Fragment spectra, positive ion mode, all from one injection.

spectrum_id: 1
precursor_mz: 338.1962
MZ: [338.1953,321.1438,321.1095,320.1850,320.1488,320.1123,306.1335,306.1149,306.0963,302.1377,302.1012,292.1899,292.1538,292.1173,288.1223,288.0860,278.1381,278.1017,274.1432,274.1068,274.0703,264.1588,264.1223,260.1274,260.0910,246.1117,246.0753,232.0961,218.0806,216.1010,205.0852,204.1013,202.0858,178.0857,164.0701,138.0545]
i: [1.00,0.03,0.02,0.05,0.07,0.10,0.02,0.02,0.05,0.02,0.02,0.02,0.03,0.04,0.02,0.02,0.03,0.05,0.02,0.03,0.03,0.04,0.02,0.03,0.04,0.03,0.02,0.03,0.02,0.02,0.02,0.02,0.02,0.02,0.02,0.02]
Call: Tentative composition C18H28NO5+. This ion alone may not settle the call. It comes off at 3.1 min.

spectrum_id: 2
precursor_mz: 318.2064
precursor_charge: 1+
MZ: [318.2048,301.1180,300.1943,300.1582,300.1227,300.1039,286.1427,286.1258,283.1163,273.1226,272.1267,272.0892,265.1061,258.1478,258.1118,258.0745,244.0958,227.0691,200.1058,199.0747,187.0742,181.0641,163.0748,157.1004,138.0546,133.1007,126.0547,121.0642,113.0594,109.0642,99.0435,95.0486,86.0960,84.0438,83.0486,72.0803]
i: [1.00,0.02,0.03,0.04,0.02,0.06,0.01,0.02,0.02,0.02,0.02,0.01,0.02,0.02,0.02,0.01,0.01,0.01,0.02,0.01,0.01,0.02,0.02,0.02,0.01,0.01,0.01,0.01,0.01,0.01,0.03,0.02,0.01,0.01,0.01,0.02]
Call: Tentative composition C19H28NO3+. A better scan would help confirm this. It comes off at 3.1 min.

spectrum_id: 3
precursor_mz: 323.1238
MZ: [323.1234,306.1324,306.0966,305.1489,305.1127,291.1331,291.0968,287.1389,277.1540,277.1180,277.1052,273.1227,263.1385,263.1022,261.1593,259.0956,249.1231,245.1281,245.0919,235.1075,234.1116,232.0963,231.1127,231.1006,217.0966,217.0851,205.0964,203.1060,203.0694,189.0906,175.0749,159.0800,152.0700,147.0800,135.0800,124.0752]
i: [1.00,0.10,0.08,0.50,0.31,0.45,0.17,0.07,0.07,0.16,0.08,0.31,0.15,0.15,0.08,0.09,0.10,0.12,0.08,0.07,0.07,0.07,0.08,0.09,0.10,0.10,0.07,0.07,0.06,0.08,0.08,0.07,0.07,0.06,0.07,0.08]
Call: Tentative composition C15H19N2O6+. It comes off at 3.1 min.
Peak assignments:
- 323.1234 = C15H19N2O6+ precursor
- 306.0966 = C15H16NO6+ loss of NH3
- 305.1127 = C15H17N2O5+ loss of H2O
- 291.0968 = C14H15N2O5+ loss of CH4O
- 277.1180 = C14H17N2O4+ loss of CH2O2
- 263.1022 = C13H15N2O4+ loss of C2H4O2
- 249.1231 = C13H17N2O3+ loss of C2H2O3
- 245.1281 = C14H17N2O2+ loss of CH2O4
- 245.0919 = C13H13N2O3+ loss of C2H6O3
- 235.1075 = C12H15N2O3+ loss of C3H4O3
- 234.1116 = C13H16NO3+ loss of C2H3NO3
- 232.0963 = C13H14NO3+ loss of C2H5NO3
- 231.1127 = C13H15N2O2+ loss of C2H4O4
- 231.1006 = C14H15O3+ loss of CH4N2O3
- 217.0966 = C12H13N2O2+ loss of C3H6O4
- 217.0851 = C13H13O3+ loss of C2H6N2O3
- 205.0964 = C11H13N2O2+ loss of C4H6O4
- 203.1060 = C13H15O2+ loss of C2H4N2O4
- 203.0694 = C12H11O3+ loss of C3H8N2O3
- 189.0906 = C12H13O2+ loss of C3H6N2O4
- 175.0749 = C11H11O2+ loss of C4H8N2O4
- 159.0800 = C11H11O+ loss of C4H8N2O5
- 152.0700 = C8H10NO2+ loss of C7H9NO4
- 147.0800 = C10H11O+ loss of C5H8N2O5
- 135.0800 = C9H11O+ loss of C6H8N2O5
- 124.0752 = C7H10NO+ loss of C8H9NO5

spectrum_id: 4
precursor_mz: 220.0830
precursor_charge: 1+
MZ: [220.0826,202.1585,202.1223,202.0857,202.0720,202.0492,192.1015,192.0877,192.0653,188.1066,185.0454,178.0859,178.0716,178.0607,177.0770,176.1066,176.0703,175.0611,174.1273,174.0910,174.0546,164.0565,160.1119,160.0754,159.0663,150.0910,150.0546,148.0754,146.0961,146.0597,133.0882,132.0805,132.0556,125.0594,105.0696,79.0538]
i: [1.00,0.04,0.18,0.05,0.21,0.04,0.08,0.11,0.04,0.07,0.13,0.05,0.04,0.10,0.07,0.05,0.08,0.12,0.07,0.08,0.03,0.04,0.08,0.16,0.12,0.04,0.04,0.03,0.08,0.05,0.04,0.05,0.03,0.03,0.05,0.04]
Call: Tentatively 2-amino-6-propanoyl-3H-pteridin-4-one, CCC(=O)c1cnc2nc(N)[nH]c(=O)c2n1 or a related isomer (C9H9N5O2, [M+H]+). It comes off at 3.1 min.

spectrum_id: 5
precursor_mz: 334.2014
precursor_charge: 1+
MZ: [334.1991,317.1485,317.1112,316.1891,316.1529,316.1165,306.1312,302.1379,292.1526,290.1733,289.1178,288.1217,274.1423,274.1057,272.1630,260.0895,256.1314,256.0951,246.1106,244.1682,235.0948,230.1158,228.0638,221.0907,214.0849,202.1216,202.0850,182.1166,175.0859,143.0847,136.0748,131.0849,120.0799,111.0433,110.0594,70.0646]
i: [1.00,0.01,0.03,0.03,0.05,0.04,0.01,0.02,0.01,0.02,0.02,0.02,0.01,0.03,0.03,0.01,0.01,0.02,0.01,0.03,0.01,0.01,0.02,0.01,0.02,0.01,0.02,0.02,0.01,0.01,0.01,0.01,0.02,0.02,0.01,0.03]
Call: Tentative composition C19H28NO4+. It comes off at 3.1 min.

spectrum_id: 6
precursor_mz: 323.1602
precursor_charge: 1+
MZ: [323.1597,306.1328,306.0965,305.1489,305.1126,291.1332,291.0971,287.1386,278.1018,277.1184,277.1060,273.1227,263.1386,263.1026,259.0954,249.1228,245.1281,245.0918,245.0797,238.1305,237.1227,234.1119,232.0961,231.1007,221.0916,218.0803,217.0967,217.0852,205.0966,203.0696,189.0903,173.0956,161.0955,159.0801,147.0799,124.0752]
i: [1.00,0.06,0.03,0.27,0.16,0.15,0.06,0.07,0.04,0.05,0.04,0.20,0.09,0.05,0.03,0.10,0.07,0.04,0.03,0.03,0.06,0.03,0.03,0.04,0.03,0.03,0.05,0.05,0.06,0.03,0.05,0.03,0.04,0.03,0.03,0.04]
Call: Tentative composition C16H23N2O5+. It comes off at 3.1 min.
Peak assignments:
- 323.1597 = C16H23N2O5+ precursor
- 306.1328 = C16H20NO5+ loss of NH3
- 305.1489 = C16H21N2O4+ loss of H2O
- 291.1332 = C15H19N2O4+ loss of CH4O
- 287.1386 = C16H19N2O3+ loss of 2 H2O
- 278.1018 = C14H16NO5+ loss of C2H7N
- 277.1184 = C14H17N2O4+ loss of C2H6O
- 277.1060 = C15H17O5+ loss of CH6N2
- 273.1227 = C15H17N2O3+ loss of CH6O2
- 263.1386 = C14H19N2O3+ loss of C2H4O2
- 263.1026 = C13H15N2O4+ loss of C3H8O
- 259.0954 = C15H15O4+ loss of CH8N2O
- 249.1228 = C13H17N2O3+ loss of C3H6O2
- 245.1281 = C14H17N2O2+ loss of C2H6O3
- 245.0918 = C13H13N2O3+ loss of C3H10O2
- 245.0797 = C14H13O4+ loss of C2H10N2O
- 238.1305 = C12H18N2O3+•
- 237.1227 = C12H17N2O3+ loss of C4H6O2
- 234.1119 = C13H16NO3+ loss of C3H7NO2
- 232.0961 = C13H14NO3+ loss of C3H9NO2
- 231.1007 = C14H15O3+ loss of C2H8N2O2
- 221.0916 = C11H13N2O3+ loss of C5H10O2
- 218.0803 = C12H12NO3+ loss of C4H11NO2
- 217.0967 = C12H13N2O2+ loss of C4H10O3
- 217.0852 = C13H13O3+ loss of C3H10N2O2
- 205.0966 = C11H13N2O2+ loss of C5H10O3
- 203.0696 = C12H11O3+ loss of C4H12N2O2
- 189.0903 = C12H13O2+ loss of C4H10N2O3
- 173.0956 = C12H13O+ loss of C4H10N2O4
- 161.0955 = C11H13O+ loss of C5H10N2O4
- 159.0801 = C11H11O+ loss of C5H12N2O4
- 147.0799 = C10H11O+ loss of C6H12N2O4
- 124.0752 = C7H10NO+ loss of C9H13NO4

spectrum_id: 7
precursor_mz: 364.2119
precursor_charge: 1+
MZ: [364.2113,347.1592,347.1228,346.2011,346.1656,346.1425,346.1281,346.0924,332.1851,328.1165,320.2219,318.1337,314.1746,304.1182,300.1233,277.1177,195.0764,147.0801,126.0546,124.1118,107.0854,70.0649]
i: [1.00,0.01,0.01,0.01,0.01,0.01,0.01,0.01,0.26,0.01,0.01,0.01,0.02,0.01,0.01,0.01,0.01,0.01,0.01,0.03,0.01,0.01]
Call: C20H30NO5+; most likely C20H29NO5 as [M+H]+. No structure assigned. It comes off at 3.1 min.
Peak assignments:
- 364.2113 = C20H30NO5+ precursor
- 346.2011 = C20H28NO4+ loss of H2O
- 332.1851 = C19H26NO4+ loss of CH4O
- 314.1746 = C19H24NO3+ loss of CH6O2
- 124.1118 = C8H14N+

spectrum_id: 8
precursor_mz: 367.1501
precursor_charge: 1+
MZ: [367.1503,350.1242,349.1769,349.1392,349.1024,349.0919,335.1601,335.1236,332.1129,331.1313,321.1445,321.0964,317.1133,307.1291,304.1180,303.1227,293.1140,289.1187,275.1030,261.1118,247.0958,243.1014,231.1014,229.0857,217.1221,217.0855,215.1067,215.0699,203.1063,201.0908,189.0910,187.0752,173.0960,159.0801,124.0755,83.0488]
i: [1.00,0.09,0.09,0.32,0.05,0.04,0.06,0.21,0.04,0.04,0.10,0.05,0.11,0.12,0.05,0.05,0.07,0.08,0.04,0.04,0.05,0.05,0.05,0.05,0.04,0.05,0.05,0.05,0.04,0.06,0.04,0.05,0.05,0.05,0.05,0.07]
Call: C17H23N2O7+; most likely C17H22N2O7 as [M+H]+. No structure assigned. It comes off at 3.1 min.
Peak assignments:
- 367.1503 = C17H23N2O7+ precursor
- 349.1392 = C17H21N2O6+ loss of H2O
- 335.1236 = C16H19N2O6+ loss of CH4O
- 332.1129 = C17H18NO6+ loss of H2O + NH3
- 321.1445 = C16H21N2O5+ loss of CH2O2
- 321.0964 = C16H17O7+ loss of CH6N2
- 317.1133 = C16H17N2O5+ loss of CH6O2
- 304.1180 = C16H18NO5+ loss of CH5NO2
- 261.1118 = C15H17O4+ loss of C2H6N2O3
- 247.0958 = C14H15O4+ loss of C3H8N2O3
- 243.1014 = C15H15O3+ loss of C2H8N2O4
- 231.1014 = C14H15O3+ loss of C3H8N2O4
- 229.0857 = C14H13O3+ loss of C3H10N2O4
- 217.1221 = C14H17O2+ loss of C3H6N2O5
- 217.0855 = C13H13O3+ loss of C4H10N2O4
- 215.1067 = C14H15O2+ loss of C3H8N2O5
- 215.0699 = C13H11O3+ loss of C4H12N2O4
- 203.1063 = C13H15O2+ loss of C4H8N2O5
- 201.0908 = C13H13O2+ loss of C4H10N2O5
- 189.0910 = C12H13O2+ loss of C5H10N2O5
- 187.0752 = C12H11O2+ loss of C5H12N2O5
- 173.0960 = C12H13O+ loss of C5H10N2O6
- 159.0801 = C11H11O+
- 124.0755 = C7H10NO+
- 83.0488 = C5H7O+

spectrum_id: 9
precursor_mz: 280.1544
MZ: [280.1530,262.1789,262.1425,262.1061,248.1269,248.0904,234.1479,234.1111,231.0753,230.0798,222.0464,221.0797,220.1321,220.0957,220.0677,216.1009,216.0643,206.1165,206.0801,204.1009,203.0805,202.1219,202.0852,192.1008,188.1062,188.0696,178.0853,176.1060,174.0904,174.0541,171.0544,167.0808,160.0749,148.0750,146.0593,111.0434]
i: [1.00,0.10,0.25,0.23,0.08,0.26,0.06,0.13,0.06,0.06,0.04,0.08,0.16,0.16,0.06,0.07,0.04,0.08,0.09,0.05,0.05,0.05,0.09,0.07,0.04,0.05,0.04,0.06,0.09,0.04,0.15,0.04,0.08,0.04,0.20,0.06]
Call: The ion is C15H22NO4+. It comes off at 3.1 min.
Peak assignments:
- 280.1530 = C15H22NO4+ precursor
- 262.1425 = C15H20NO3+ loss of H2O
- 248.1269 = C14H18NO3+ loss of CH4O
- 234.1479 = C14H20NO2+ loss of CH2O2
- 234.1111 = C13H16NO3+ loss of C2H6O
- 221.0797 = C12H13O4+ loss of C3H9N
- 220.1321 = C13H18NO2+ loss of C2H4O2
- 220.0957 = C12H14NO3+ loss of C3H8O
- 216.1009 = C13H14NO2+ loss of C2H8O2
- 206.1165 = C12H16NO2+ loss of C3H6O2
- 206.0801 = C11H12NO3+ loss of C4H10O
- 204.1009 = C12H14NO2+ loss of C3H8O2
- 202.1219 = C13H16NO+ loss of C2H6O3
- 202.0852 = C12H12NO2+ loss of C3H10O2
- 192.1008 = C11H14NO2+ loss of C4H8O2
- 188.1062 = C12H14NO+ loss of C3H8O3
- 178.0853 = C10H12NO2+ loss of C5H10O2
- 176.1060 = C11H14NO+ loss of C4H8O3
- 174.0904 = C11H12NO+ loss of C4H10O3
- 160.0749 = C10H10NO+ loss of C5H12O3
- 148.0750 = C9H10NO+ loss of C6H12O3
- 146.0593 = C9H8NO+ loss of C6H14O3
- 111.0434 = C6H7O2+ loss of C9H15NO2

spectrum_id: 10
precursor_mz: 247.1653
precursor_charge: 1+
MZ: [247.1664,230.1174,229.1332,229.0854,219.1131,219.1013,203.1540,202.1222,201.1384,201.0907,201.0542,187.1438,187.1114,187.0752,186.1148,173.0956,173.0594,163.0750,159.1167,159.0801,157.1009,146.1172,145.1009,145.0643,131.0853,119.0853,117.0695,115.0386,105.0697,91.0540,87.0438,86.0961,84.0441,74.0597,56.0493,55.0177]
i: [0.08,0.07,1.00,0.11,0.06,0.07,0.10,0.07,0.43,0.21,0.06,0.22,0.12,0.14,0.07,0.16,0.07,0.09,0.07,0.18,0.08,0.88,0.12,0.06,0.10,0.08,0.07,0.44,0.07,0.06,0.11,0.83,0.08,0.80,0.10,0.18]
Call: Tentative composition C11H23N2O4+. The call may need more than this one scan. It comes off at 3.2 min.
Peak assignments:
- 247.1664 = C11H23N2O4+ precursor
- 187.1438 = C9H19N2O2+ loss of C2H4O2
- 146.1172 = C7H16NO2+ loss of C4H7NO2
- 131.0853 = C10H11+ loss of CH12N2O4
- 119.0853 = C9H11+ loss of C2H12N2O4
- 117.0695 = C9H9+ loss of C2H14N2O4
- 115.0386 = C5H7O3+ loss of C6H16N2O
- 105.0697 = C8H9+ loss of C3H14N2O4
- 91.0540 = C7H7+ loss of C4H16N2O4
- 87.0438 = C4H7O2+ loss of C7H16N2O2
- 86.0961 = C5H12N+ loss of C6H11NO4
- 84.0441 = C4H6NO+ loss of C7H17NO3
- 74.0597 = C3H8NO+ loss of C8H15NO3
- 56.0493 = C3H6N+ loss of C8H17NO4
- 55.0177 = C3H3O+ loss of C8H20N2O3

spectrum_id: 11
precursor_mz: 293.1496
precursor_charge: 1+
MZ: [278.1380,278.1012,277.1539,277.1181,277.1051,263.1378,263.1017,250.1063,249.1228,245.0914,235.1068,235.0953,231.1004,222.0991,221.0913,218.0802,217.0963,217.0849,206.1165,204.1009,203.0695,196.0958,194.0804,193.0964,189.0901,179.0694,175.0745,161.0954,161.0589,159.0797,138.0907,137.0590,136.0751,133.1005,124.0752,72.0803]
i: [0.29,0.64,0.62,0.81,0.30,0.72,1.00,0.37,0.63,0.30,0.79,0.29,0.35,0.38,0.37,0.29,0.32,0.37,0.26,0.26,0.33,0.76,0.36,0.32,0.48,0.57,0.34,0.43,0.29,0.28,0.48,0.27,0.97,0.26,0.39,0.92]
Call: Likely calcium adduct ion: CaC9H25N4O4+. It comes off at 3.2 min.

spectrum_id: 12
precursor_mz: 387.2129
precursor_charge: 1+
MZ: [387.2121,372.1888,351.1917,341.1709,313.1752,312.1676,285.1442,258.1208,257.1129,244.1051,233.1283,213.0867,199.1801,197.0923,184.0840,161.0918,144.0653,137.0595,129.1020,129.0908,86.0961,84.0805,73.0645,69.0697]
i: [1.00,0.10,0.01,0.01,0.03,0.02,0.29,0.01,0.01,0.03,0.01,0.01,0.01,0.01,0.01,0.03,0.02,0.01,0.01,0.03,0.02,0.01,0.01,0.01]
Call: Formula candidates: C18H31N2O7+ (score 0.60, explains 95%). Top candidate: [M+H]+ of C18H30N2O7. Assuming C18H31N2O7+: peaks explained: 341.1709 C16H25N2O6+, 313.1752 C15H25N2O5+, 285.1442 C13H21N2O5+, 161.0918 C6H13N2O3+, 144.0653 C6H10NO3+, 129.1020 C6H13N2O+, 129.0908 C7H13O2+, 86.0961 C5H12N+. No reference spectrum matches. It comes off at 3.2 min.

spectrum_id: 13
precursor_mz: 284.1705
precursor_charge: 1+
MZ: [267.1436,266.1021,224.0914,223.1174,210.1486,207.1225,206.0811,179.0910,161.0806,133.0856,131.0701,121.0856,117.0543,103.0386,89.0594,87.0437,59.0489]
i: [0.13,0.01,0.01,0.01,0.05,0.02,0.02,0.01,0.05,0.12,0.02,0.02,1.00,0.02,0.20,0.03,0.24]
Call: Tentatively COC(=O)COCCOCCOCCOCCO (C11H22O7, [M+NH4]+). Likely class: Carboxylic acids and derivatives. It comes off at 3.2 min.
Chance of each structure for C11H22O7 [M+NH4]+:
- COC(=O)COCCOCCOCCOCCO (0.68)
- something else (0.32)
Peak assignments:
- 267.1436 = C11H23O7+ loss of NH3
- 133.0856 = C6H13O3+ loss of C5H13NO4
- 117.0543 = C5H9O3+ loss of C6H17NO4
- 89.0594 = C4H9O2+ loss of C7H17NO5
- 59.0489 = C3H7O+

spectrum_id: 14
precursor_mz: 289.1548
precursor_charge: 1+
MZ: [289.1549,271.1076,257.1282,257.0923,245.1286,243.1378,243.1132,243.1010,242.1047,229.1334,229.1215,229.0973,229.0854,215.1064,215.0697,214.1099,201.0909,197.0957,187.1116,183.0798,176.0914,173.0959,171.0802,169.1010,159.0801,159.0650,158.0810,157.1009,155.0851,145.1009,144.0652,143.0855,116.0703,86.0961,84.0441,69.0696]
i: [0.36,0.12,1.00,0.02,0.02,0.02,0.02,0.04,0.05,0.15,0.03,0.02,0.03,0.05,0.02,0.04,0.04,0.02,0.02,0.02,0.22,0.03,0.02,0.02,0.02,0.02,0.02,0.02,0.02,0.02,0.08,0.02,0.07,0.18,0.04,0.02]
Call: Tentatively COC(=O)c1ccc(C)cc1C1=NC(C)(C(C)C)C(=O)N1 (C16H20N2O3, [M+H]+). It comes off at 3.2 min.
Chance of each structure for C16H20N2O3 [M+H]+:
- COC(=O)c1ccc(C)cc1C1=NC(C)(C(C)C)C(=O)N1 (0.56)
- Imazamethabenz methyl (meta), COC(=O)c1cc(C)ccc1C1=NC(C)(C(C)C)C(=O)N1 (0.16)
- Rollipyrrole, C=CC1=C(C)C(=O)NC1(C=C1NC(=O)C(CC)=C1C)OC (0.06)
- CCC1=C(C)C(=O)NC1=Cc1[nH]c(C)c(C(=O)OC)c1C (0.04)
- something else (0.18)
Peak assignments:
- 289.1549 = C16H21N2O3+ precursor
- 257.1282 = C15H17N2O2+ loss of CH4O
- 243.1010 = C15H15O3+ loss of CH6N2
- 229.1334 = C14H17N2O+ loss of C2H4O2
- 215.1064 = C14H15O2+ loss of C2H6N2O
- 144.0652 = C6H10NO3+ loss of C10H11N
- 116.0703 = C5H10NO2+ loss of C11H11NO
- 86.0961 = C5H12N+
- 84.0441 = C4H6NO+

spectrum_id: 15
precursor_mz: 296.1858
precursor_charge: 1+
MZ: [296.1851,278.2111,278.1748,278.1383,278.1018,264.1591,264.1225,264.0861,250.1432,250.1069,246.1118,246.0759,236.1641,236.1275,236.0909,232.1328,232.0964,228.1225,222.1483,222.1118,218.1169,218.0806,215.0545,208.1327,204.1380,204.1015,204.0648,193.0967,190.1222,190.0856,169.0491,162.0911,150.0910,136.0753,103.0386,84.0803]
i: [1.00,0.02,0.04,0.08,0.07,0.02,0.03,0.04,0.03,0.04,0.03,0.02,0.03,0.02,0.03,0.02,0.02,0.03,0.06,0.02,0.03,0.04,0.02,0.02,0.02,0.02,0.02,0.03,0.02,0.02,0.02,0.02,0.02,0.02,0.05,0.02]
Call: Losses from the precursor: H2O to 278.1748, C2H6O to 250.1432, C2H4O2 to 236.1641, C5H8 to 228.1225. Small ions: 169.0491 C8H9O4+, 150.0910 C9H12NO+, 136.0753 C8H10NO+, 103.0386 C4H7O3+, 84.0803 C5H10N+. Commonly read as 136.0753 (tyrosine immonium), 84.0803 (lysine or pipecolate immonium), though other structures fit. No formula scored well. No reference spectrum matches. It comes off at 3.2 min.

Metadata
Instrument: Orbitrap Fusion Lumos
Method: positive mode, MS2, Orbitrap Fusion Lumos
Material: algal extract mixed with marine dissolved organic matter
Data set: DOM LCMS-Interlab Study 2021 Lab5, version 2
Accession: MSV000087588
